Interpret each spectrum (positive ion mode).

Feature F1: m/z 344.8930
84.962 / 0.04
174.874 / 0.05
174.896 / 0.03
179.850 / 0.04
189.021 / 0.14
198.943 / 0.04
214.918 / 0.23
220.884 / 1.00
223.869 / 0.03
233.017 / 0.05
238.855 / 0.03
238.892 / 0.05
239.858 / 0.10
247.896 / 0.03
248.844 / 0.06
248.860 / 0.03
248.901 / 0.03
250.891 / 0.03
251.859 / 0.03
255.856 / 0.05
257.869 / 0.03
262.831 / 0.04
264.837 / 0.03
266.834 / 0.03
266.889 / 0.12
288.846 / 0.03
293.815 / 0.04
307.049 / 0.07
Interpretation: Reads as inorganic or metal-containing ion. Estimated probability 0.65. Elutes at 0.4 min.

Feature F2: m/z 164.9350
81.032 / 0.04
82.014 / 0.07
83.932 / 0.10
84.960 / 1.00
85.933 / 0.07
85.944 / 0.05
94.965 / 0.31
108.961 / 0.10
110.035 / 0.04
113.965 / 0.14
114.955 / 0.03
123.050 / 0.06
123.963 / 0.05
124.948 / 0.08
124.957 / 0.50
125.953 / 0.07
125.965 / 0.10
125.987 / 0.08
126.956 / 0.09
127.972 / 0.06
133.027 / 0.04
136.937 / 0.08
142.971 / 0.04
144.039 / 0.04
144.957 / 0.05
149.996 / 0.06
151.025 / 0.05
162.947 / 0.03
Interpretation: Reads as inorganic or metal-containing ion. Estimated probability 0.65. Elutes at 0.4 min.

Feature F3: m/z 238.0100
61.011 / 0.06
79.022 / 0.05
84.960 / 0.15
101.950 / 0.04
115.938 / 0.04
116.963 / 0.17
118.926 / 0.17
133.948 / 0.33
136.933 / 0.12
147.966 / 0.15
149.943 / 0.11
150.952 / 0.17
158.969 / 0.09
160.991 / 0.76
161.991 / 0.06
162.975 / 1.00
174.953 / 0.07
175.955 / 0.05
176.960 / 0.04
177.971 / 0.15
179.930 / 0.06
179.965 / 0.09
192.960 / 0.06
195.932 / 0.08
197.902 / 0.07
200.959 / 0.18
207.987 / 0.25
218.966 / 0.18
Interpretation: Reads as inorganic or metal-containing ion. Estimated probability 0.80. Elutes at 0.7 min.

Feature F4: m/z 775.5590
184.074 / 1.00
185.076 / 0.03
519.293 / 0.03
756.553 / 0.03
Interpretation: Tentative composition C41H80N2O9P+. Estimated probability 0.79. Elutes at 9.0 min.

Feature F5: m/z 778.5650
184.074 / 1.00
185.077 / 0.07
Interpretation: Ion C41H81NO10P+, likely [M+H]+ of C41H80NO10P; structure open. Class: Glycerophospholipids. A better scan would help confirm this. Estimated probability 0.76. Elutes at 9.3 min.

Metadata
Species: Camellia sinensis
Material: green tea
Dataset: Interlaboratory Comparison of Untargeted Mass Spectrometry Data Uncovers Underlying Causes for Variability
